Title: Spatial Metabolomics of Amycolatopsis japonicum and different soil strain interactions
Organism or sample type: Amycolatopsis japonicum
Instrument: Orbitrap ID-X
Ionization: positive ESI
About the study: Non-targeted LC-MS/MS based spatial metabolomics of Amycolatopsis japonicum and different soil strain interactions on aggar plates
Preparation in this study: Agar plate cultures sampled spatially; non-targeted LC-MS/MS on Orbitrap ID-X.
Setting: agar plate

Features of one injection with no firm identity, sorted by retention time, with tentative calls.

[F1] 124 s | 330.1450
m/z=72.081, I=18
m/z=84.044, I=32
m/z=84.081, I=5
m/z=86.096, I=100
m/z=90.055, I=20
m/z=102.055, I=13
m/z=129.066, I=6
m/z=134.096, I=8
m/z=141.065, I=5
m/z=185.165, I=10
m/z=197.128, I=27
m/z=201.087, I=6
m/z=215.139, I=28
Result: Best ion formula, uncertain: C17H20N3O4+. Estimated probability 0.51.
Peak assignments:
  201.087 = C8H13N2O4+ (C9H7N lost)
  141.065 = C6H9N2O2+ (C11H11NO2 lost)
  134.096 = C9H12N+ (C8H8N2O4 lost)
  129.066 = C5H9N2O2+
  102.055 = C4H8NO2+
  90.055 = C3H8NO2+
  86.096 = C5H12N+
  84.081 = C5H10N+
  84.044 = C4H6NO+
  72.081 = C4H10N+

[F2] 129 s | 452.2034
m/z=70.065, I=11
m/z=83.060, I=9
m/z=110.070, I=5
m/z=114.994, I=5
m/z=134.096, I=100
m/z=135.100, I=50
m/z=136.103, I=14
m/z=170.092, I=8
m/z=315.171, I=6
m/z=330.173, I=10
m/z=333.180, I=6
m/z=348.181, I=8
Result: By mass alone: 170.092 C7H12N3O2+, 134.096 C9H12N+, 83.060 C4H7N2+, 70.065 C4H8N+. No formula scored well. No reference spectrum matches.

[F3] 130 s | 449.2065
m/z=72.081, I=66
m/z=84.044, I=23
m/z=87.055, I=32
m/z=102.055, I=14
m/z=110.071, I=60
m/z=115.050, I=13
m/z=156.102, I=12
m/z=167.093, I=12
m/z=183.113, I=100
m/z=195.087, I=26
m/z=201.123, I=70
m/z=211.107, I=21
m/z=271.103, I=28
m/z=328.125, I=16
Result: Ion C18H33N4O7S+, likely [M+H]+ of C18H32N4O7S; structure open. Estimated probability 0.71.
Peak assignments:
  271.103 = C10H15N4O5+ (C8H18O2S lost)
  211.107 = C10H15N2O3+
  201.123 = C9H17N2O3+
  195.087 = C8H11N4O2+
  183.113 = C9H15N2O2+
  167.093 = C7H11N4O+
  156.102 = C8H14NO2+
  115.050 = C4H7N2O2+
  110.071 = C5H8N3+
  102.055 = C4H8NO2+
  87.055 = C3H7N2O+
  84.044 = C4H6NO+
  72.081 = C4H10N+

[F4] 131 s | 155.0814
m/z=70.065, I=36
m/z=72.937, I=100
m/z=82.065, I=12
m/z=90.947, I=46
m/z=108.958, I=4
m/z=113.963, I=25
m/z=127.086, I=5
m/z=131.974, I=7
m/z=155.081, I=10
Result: Best ion formula, uncertain: C7H11N2O2+. Much of the strong signal is not assigned to this ion.

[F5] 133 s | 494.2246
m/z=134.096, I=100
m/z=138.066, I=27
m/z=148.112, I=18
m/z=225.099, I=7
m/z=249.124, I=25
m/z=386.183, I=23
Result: By mass alone: 148.112 C10H14N+, 138.066 C6H8N3O+, 134.096 C9H12N+. Formula candidates: C22H32N5O8+ (90% of fragment height). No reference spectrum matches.

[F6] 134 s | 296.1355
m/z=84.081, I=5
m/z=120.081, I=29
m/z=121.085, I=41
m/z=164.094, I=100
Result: Tentatively n6-ethyladenosine, CCNc1ncnc2c1ncn2C1OC(CO)C(O)C1O or a related isomer (C12H17N5O4, [M+H]+). Estimated probability 0.66.
Candidates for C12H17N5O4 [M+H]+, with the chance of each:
  N6,N6-Dimethyladenosine, CN(C)c1ncnc2c1ncn2C1OC(CO)C(O)C1O 0.16
  n6-ethyladenosine, CCNc1ncnc2c1ncn2C1OC(CO)C(O)C1O 0.03
  not listed 0.81
Peak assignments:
  164.094 = C9H12N2O+•
  120.081 = C8H10N+ (C4H8N4O4 lost)
  84.081 = C5H10N+

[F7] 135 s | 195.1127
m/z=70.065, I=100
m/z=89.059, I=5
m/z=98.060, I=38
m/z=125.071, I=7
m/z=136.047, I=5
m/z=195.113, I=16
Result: Tentatively O=C1C2CCCN2C(=O)C2CCCN12 or a related isomer (C10H14N2O2, [M+H]+). Estimated probability 0.66.
Candidates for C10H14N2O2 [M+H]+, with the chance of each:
  O=C1C2CCCN2C(=O)C2CCCN12 0.66
  not listed 0.34
Peak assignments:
  195.113 = precursor
  125.071 = C6H9N2O+ (C4H6O lost)
  98.060 = C5H8NO+ (C5H7NO lost)
  70.065 = C4H8N+ (C6H7NO2 lost)

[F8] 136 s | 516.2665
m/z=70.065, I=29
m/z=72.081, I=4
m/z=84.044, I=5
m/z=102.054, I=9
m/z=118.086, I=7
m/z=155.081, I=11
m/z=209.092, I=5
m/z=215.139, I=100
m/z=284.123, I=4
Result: By mass alone: 155.081 C7H11N2O2+, 118.086 C5H12NO2+, 102.054 C4H8NO2+, 84.044 C4H6NO+, 70.065 C4H8N+. No formula scored well. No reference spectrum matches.

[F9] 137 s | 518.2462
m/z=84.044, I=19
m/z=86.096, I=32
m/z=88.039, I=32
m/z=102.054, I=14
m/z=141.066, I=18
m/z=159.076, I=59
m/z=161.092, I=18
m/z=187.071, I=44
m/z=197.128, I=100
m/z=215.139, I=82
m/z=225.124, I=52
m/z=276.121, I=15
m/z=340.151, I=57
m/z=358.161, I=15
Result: Best ion formula, uncertain: C21H36N5O10+. Estimated probability 0.69.
Peak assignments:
  358.161 = C15H24N3O7+ (C6H12N2O3 lost)
  276.121 = C13H16N4O3+•
  225.124 = C11H17N2O3+
  215.139 = C10H19N2O3+
  197.128 = C10H17N2O2+
  187.071 = C7H11N2O4+
  161.092 = C6H13N2O3+
  159.076 = C6H11N2O3+
  141.066 = C6H9N2O2+
  102.054 = C4H8NO2+
  88.039 = C3H6NO2+
  86.096 = C5H12N+
  84.044 = C4H6NO+

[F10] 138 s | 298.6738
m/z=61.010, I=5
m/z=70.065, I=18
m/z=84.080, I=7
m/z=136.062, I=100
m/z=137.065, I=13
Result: By mass alone: 84.080 C5H10N+, 70.065 C4H8N+. No formula scored well. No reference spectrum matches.

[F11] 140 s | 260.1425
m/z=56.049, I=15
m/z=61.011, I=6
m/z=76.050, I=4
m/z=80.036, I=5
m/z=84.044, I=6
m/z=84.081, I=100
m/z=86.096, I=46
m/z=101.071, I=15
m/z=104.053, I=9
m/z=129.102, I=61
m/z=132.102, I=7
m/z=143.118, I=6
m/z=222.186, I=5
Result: Formula candidates: C11H22N3O2S+ (96% of fragment height). If right, neutral C11H21N3O2S, [M+H]+. If C11H22N3O2S+: peaks explained: 143.118 C7H15N2O+, 132.102 C6H14NO2+, 129.102 C6H13N2O+, 104.053 C4H10NS+, 101.071 C4H9N2O+, 86.096 C5H12N+, 84.081 C5H10N+, 84.044 C4H6NO+, 61.011 C2H5S+, 56.049 C3H6N+. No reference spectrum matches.

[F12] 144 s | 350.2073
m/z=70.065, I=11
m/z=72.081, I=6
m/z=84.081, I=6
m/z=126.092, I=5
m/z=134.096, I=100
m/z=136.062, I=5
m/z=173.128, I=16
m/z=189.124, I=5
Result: Best ion formula, uncertain: C18H28N3O4+. Estimated probability 0.69.
Peak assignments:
  189.124 = C8H17N2O3+ (C10H11NO lost)
  173.128 = C8H17N2O2+ (C10H11NO2 lost)
  134.096 = C9H12N+
  126.092 = C7H12NO+
  84.081 = C5H10N+
  72.081 = C4H10N+
  70.065 = C4H8N+

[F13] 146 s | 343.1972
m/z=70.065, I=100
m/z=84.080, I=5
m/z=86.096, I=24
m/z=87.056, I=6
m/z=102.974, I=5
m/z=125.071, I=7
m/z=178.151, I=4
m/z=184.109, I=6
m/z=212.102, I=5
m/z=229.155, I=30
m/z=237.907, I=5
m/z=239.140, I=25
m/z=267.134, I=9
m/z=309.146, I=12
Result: Tentatively Asn-Pro-Ile, CCC(C)C(NC(=O)C1CCCN1C(=O)C(N)CC(N)=O)C(=O)O or a related isomer (C15H26N4O5, [M+H]+). Estimated probability 0.52.
Candidates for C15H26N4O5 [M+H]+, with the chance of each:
  Asn-Pro-Ile, CCC(C)C(NC(=O)C1CCCN1C(=O)C(N)CC(N)=O)C(=O)O 0.13
  Asn-Pro-Leu, CC(C)CC(NC(=O)C1CCCN1C(=O)C(N)CC(N)=O)C(=O)O 0.08
  not listed 0.79
Peak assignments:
  267.134 = C13H19N2O4+ (C2H8N2O lost)
  212.102 = C9H14N3O3+ (C6H13NO2 lost)
  125.071 = C6H9N2O+
  87.056 = C3H7N2O+
  86.096 = C5H12N+
  84.080 = C5H10N+
  70.065 = C4H8N+

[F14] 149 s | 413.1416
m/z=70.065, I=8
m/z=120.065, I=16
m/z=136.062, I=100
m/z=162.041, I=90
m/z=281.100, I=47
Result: Likely N6-Threonylcarbamoyladenosine, CC(O)C(NC(=O)Nc1ncnc2c1ncn2C1OC(CO)C(O)C1O)C(=O)O (C15H20N6O8, [M+H]+). Class: Purine nucleosides. Estimated probability 0.76.
Candidates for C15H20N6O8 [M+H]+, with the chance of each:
  N6-Threonylcarbamoyladenosine, CC(O)C(NC(=O)Nc1ncnc2c1ncn2C1OC(CO)C(O)C1O)C(=O)O 0.76
  not listed 0.24
Peak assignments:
  162.041 = C6H4N5O+
  136.062 = C5H6N5+ protonated adenine
  120.065 = C4H10NO3+ from *NC(C(=O)O)C(C)O
  70.065 = C4H8N+

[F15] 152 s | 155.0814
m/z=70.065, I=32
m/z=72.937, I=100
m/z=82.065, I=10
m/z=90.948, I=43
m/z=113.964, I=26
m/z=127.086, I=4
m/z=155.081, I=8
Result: Best ion formula, uncertain: C7H11N2O2+. Much of the strong signal is not assigned to this ion.

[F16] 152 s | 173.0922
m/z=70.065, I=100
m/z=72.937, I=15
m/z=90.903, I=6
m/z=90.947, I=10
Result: Best ion formula, uncertain: C7H13N2O3+. This ion alone may not settle the call. Estimated probability 0.77.
Peak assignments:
  70.065 = C4H8N+ (C3H5NO3 lost)

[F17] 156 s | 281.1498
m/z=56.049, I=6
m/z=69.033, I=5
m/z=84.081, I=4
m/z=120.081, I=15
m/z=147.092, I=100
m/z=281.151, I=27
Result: Best ion formula, uncertain: C14H21N2O4+. Estimated probability 0.77.
Peak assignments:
  281.151 = precursor
  147.092 = C9H11N2+ (C5H10O4 lost)
  120.081 = C8H10N+ (C6H11NO4 lost)
  84.081 = C5H10N+ (C9H11NO4 lost)
  69.033 = C4H5O+
  56.049 = C3H6N+

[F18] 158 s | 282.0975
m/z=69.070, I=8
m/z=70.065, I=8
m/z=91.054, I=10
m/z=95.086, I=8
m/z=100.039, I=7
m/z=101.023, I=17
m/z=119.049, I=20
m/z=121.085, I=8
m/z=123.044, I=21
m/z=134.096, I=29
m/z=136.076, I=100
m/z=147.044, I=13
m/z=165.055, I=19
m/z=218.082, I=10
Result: [M+H]+ of C13H15NO6; best candidate, uncertain: O=C(O)CCC(=O)NC(Cc1ccc(O)cc1)C(=O)O. Class: Carboxylic acids and derivatives. Estimated probability 0.68.
Candidates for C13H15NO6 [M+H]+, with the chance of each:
  O=C(O)CCC(=O)NC(Cc1ccc(O)cc1)C(=O)O 0.68
  not listed 0.32
Peak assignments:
  165.055 = C9H9O3+ (C4H7NO3 lost)
  147.044 = C9H7O2+ (C4H9NO4 lost)
  136.076 = C8H10NO+ (C5H6O5 lost)
  134.096 = C9H12N+ (C4H4O6 lost)
  123.044 = C7H7O2+ (C6H9NO4 lost)
  119.049 = C8H7O+ (C5H9NO5 lost)
  101.023 = C4H5O3+ (C9H11NO3 lost)
  100.039 = C4H6NO2+ (C9H10O4 lost)
  95.086 = C7H11+ (C6H5NO6 lost)
  91.054 = C7H7+ (C6H9NO6 lost)
  70.065 = C4H8N+
  69.070 = C5H9+

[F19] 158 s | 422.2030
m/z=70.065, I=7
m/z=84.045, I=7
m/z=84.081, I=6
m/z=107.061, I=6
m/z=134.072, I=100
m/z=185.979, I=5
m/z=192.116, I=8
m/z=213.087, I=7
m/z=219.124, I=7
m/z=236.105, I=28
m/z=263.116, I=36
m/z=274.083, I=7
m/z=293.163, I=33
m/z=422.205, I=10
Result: By mass alone: 84.081 C5H10N+, 84.045 C4H6NO+, 70.065 C4H8N+. No formula scored well. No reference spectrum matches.

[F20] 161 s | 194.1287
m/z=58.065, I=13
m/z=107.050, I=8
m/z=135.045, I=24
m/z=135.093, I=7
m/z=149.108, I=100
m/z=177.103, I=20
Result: Best ion formula, uncertain: C10H16N3O+. This ion alone may not settle the call.

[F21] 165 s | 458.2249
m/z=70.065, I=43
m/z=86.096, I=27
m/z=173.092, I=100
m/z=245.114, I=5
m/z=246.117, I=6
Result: By mass alone: 173.092 C7H13N2O3+, 86.096 C5H12N+, 70.065 C4H8N+. No formula scored well. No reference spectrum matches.

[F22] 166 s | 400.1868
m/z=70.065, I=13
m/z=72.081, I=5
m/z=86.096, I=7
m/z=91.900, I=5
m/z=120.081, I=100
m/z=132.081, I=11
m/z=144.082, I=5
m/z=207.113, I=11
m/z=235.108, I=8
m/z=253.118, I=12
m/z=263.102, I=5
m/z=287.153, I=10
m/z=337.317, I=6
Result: [M+H]+ of C21H25N3O5; probably Phe-Ser-Phe, NC(Cc1ccccc1)C(=O)NC(CO)C(=O)NC(Cc1ccccc1)C(=O)O or a near isomer. Estimated probability 0.72.
Candidates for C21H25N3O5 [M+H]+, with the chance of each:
  Phe-Ser-Phe, NC(Cc1ccccc1)C(=O)NC(CO)C(=O)NC(Cc1ccccc1)C(=O)O 0.72
  not listed 0.28
Peak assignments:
  287.153 = C20H19N2+ (CH7NO5 lost)
  263.102 = C13H15N2O4+ (C8H11NO lost)
  253.118 = C12H17N2O4+ (C9H9NO lost)
  235.108 = C12H15N2O3+ (C9H11NO2 lost)
  207.113 = C11H15N2O2+ (C10H11NO3 lost)
  132.081 = C9H10N+
  120.081 = C8H10N+
  86.096 = C5H12N+
  72.081 = C4H10N+
  70.065 = C4H8N+

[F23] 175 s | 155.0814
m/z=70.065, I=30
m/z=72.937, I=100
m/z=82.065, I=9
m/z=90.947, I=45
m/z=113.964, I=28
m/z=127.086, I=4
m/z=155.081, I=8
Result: Best ion formula, uncertain: C7H11N2O2+. Much of the strong signal is not assigned to this ion.

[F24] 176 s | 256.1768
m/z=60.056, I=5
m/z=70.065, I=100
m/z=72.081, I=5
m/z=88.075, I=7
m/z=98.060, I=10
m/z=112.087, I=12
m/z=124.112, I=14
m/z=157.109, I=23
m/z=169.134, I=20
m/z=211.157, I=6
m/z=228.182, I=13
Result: Best ion formula, uncertain: C11H22N5O2+. The call may need more than this one scan. Estimated probability 0.84.
Candidates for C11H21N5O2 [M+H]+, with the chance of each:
  NC(N)=NCCCCNC(=O)C1CCCN1C=O 0.24
  not listed 0.76
Peak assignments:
  228.182 = C10H22N5O+ (CO lost)
  169.134 = C9H17N2O+ (C2H5N3O lost)
  157.109 = C6H13N4O+ (C5H9NO lost)
  124.112 = C8H14N+ (C3H8N4O2 lost)
  112.087 = C5H10N3+ (C6H12N2O2 lost)
  98.060 = C5H8NO+ (C6H14N4O lost)
  88.075 = C4H10NO+ (C7H12N4O lost)
  72.081 = C4H10N+ (C7H12N4O2 lost)
  70.065 = C4H8N+ (C7H14N4O2 lost)

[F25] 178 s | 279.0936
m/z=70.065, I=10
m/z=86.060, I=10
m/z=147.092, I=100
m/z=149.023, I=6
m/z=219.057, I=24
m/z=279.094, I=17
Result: Best ion formula, uncertain: C18H16OP+. Much of the strong signal is not assigned to this ion.

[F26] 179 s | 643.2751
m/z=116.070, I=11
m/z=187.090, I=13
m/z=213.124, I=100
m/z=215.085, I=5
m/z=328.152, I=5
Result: By mass alone: 116.070 C5H10NO2+. No formula scored well. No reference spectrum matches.

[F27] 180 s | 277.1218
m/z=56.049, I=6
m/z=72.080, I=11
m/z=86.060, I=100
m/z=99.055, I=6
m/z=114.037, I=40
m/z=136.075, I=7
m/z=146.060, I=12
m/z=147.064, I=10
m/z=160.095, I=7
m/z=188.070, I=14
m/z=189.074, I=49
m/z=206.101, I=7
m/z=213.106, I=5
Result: By mass alone: 99.055 C4H7N2O+, 86.060 C4H8NO+, 72.080 C4H10N+, 56.049 C3H6N+. No formula scored well. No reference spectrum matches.

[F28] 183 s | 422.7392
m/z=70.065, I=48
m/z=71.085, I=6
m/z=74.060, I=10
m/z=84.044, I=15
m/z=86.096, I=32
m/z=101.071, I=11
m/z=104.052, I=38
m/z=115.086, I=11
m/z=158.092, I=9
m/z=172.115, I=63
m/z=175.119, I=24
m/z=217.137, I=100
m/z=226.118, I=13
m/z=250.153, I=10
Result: By mass alone: 158.092 C6H12N3O2+, 115.086 C5H11N2O+, 101.071 C4H9N2O+, 86.096 C5H12N+, 84.044 C4H6NO+, 74.060 C3H8NO+, 71.085 C5H11+, 70.065 C4H8N+. No formula scored well. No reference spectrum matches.

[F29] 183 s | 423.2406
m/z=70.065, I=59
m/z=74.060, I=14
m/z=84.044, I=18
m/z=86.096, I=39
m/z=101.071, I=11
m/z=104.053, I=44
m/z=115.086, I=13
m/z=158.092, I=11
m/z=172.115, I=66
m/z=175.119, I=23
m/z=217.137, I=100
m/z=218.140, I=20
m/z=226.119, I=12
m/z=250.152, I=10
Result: By mass alone: 158.092 C6H12N3O2+, 115.086 C5H11N2O+, 101.071 C4H9N2O+, 86.096 C5H12N+, 84.044 C4H6NO+, 74.060 C3H8NO+, 70.065 C4H8N+. No formula scored well. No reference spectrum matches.
